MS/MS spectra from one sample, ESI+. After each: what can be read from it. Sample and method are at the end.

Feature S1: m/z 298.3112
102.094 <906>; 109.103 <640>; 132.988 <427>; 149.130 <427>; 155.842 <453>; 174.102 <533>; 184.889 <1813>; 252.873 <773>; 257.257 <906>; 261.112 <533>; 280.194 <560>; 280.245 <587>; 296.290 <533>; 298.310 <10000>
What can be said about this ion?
Best ion formula, uncertain: C19H40NO+. RT 485 s.

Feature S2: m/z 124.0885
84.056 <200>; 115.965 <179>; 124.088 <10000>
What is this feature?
Ion C6H10N3+, likely [M+H]+ of C6H9N3; structure open. RT 461 s.
Assigned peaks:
- 124.088: precursor
- 84.056: C3H6N3+

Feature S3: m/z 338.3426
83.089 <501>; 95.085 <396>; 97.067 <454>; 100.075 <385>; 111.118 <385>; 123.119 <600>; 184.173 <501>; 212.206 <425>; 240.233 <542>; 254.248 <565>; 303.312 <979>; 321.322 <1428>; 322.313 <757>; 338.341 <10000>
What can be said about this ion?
The ion is C22H44NO+. RT 494 s.

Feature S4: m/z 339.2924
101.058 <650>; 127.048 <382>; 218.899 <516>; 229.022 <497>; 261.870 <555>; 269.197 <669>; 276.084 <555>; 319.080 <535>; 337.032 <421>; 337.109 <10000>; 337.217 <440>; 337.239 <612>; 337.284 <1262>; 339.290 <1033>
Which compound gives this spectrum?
Best ion formula, uncertain: C21H39O3+. A better scan would help confirm this. Much of the strong signal is not assigned to this ion. RT 442 s.

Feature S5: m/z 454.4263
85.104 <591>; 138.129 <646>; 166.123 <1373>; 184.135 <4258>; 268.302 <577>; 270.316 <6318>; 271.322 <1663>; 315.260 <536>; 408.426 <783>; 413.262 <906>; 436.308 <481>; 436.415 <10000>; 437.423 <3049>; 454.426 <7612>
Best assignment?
Tentatively 10-(octadecylamino)-10-oxodecanoic acid, CCCCCCCCCCCCCCCCCCNC(=O)CCCCCCCCC(=O)O or a related isomer (C28H55NO3, [M+H]+). RT 492 s.
Structure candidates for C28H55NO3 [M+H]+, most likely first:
- 10-(octadecylamino)-10-oxodecanoic acid, CCCCCCCCCCCCCCCCCCNC(=O)CCCCCCCCC(=O)O: 0.64
- something else: 0.36
Assigned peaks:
- 454.426: precursor
- 436.415: C28H54NO2+
- 270.316: C18H40N+
- 268.302: C18H38N+
- 184.135: C10H18NO2+
- 166.123: C10H16NO+
- 138.129: C9H16N+

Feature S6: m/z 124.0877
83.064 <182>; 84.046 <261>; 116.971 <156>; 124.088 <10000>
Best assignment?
Best ion formula, uncertain: C6H10N3+. A better scan would help confirm this. RT 457 s.

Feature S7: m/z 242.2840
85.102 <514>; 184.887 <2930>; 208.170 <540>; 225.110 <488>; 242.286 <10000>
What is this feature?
Best ion formula, uncertain: C16H36N+. RT 488 s.

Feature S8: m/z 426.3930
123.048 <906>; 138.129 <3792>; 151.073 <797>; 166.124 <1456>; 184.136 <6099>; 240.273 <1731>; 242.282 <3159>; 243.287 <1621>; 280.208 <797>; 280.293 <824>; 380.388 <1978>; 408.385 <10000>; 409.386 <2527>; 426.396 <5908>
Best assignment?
The ion is C26H52NO3+. A better scan would help confirm this. RT 462 s.
Assigned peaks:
- 426.396: precursor
- 408.385: C26H50NO2+
- 380.388: C25H50NO+
- 166.124: C10H16NO+
- 138.129: C9H16N+

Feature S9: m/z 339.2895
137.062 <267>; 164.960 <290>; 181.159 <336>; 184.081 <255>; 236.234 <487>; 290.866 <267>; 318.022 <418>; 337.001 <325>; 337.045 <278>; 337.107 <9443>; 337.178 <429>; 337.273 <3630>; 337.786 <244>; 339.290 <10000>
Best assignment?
Best ion formula, uncertain: C21H39O3+. A better scan would help confirm this. RT 443 s.

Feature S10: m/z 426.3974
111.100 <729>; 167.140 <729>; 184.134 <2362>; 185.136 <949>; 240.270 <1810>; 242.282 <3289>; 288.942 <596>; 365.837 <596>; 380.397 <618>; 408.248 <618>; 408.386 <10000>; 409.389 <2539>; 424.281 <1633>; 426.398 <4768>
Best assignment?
The ion is C26H52NO3+. A better scan would help confirm this. RT 464 s.
Assigned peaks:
- 426.398: precursor
- 408.386: C26H50NO2+
- 240.270: C16H34N+
- 184.134: C10H18NO2+

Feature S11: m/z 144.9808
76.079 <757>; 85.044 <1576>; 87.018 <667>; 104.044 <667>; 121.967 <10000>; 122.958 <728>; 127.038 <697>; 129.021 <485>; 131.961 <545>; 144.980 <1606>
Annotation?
Best ion formula, uncertain: C2H7ClO3P+. A better scan would help confirm this. Much of the strong signal is not assigned to this ion. RT 483 s.

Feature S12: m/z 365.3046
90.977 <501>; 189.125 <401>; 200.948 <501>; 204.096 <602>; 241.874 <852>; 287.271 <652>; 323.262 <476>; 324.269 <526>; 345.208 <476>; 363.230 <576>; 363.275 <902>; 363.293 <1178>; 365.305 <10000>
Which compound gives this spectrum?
Best ion formula, uncertain: C23H41O3+. A better scan would help confirm this. RT 450 s.

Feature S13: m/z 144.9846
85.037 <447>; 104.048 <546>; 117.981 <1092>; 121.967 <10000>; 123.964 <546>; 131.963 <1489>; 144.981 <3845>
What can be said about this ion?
Best ion formula, uncertain: C5H2N2NaS+. Much of the strong signal is not assigned to this ion. RT 488 s.

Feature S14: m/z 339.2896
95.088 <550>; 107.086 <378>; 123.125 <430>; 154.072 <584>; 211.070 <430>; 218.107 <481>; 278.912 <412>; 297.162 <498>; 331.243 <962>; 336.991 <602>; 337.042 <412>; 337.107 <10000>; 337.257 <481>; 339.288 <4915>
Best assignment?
Best ion formula, uncertain: C21H39O3+. A better scan would help confirm this. Much of the strong signal is not assigned to this ion. RT 442 s.

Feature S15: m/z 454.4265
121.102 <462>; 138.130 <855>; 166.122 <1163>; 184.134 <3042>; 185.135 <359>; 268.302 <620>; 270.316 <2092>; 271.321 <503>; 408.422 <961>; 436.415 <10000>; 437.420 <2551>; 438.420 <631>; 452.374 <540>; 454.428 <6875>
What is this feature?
Tentatively 10-(octadecylamino)-10-oxodecanoic acid, CCCCCCCCCCCCCCCCCCNC(=O)CCCCCCCCC(=O)O or a related isomer (C28H55NO3, [M+H]+). RT 494 s.
Structure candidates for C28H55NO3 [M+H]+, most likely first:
- 10-(octadecylamino)-10-oxodecanoic acid, CCCCCCCCCCCCCCCCCCNC(=O)CCCCCCCCC(=O)O: 0.67
- something else: 0.33
Assigned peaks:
- 454.428: precursor
- 436.415: C28H54NO2+
- 408.422: C27H54NO+
- 270.316: C18H40N+
- 268.302: C18H38N+
- 184.134: C10H18NO2+
- 166.122: C10H16NO+
- 121.102: C9H13+

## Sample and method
Source: Homo sapiens
Instrument: impact
Preparation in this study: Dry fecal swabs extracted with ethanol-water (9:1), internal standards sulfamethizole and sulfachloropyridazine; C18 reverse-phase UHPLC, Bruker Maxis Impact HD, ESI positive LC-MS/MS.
Time: day 24
Method: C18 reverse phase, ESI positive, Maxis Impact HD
Extract: ethanol-water (9:1)
Clinical group: healthy
Material: feces
Data set: Malawi Legume Study
